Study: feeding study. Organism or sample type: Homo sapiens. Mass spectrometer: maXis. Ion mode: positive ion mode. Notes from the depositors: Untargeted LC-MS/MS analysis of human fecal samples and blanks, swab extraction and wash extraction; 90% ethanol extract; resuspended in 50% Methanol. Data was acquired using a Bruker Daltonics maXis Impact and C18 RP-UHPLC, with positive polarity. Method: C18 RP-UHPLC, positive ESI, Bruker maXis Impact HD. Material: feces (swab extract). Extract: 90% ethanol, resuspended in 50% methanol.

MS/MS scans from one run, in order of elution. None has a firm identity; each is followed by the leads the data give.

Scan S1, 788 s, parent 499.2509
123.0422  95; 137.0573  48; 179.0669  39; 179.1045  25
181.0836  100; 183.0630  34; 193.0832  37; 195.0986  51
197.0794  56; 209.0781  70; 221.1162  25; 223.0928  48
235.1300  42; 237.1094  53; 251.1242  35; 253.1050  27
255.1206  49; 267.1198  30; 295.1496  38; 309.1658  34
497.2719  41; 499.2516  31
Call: Ion formula probably C23H40NaO10+. This scan alone may not settle the call. Estimated probability 0.71.

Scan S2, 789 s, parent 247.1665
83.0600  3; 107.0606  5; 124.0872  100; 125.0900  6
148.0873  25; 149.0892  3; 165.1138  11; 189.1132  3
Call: Ion formula probably C12H19N6+. Estimated probability 0.74.

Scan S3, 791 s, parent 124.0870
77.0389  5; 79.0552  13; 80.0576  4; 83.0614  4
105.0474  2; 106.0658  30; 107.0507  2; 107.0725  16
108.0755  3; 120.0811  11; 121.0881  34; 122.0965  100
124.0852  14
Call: Ion formula probably C6H10N3+. This scan alone may not settle the call. Some main peaks are unassigned, so the spectrum may be mixed.

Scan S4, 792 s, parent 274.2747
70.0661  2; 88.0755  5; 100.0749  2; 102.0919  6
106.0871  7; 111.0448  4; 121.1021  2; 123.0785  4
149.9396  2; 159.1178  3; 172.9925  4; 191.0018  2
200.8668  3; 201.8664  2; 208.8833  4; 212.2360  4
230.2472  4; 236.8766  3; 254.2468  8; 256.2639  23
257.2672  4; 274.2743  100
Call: Precursor loses H2O to 256.2639. Ion formula probably C16H36NO2+. Estimated probability 0.89.
Chance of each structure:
  Palmitic acid, CCCCCCCCCCCCCCCC(=O)O as [M+NH4]+ (0.30)
  Lauryldiethanolamine, CCCCCCCCCCCCN(CCO)CCO as [M+H]+ (0.13)
  Methyl pentadecanoate, CCCCCCCCCCCCCCC(=O)OC as [M+NH4]+ (0.04)
  none of these (0.53)

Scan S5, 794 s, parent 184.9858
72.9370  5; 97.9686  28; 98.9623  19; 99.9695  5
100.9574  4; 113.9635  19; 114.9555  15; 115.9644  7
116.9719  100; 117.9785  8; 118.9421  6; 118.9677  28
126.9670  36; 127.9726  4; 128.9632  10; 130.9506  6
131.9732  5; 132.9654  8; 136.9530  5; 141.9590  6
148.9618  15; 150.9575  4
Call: Reads as inorganic or metal-containing ion. Estimated probability 0.80.

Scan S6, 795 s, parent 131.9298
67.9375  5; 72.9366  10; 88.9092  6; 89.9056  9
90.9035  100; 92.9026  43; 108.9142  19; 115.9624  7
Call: Reads as inorganic or metal-containing ion. Estimated probability 0.80.

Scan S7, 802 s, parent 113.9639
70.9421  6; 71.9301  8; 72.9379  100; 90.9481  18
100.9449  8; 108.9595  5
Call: Reads as inorganic or metal-containing ion. Estimated probability 0.80.

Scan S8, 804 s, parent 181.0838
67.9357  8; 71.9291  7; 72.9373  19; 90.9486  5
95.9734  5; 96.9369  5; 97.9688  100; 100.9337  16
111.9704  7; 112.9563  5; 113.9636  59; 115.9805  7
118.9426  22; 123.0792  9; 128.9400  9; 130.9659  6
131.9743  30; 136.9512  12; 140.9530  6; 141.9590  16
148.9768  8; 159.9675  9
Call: Reads as inorganic or metal-containing ion. Estimated probability 0.80.
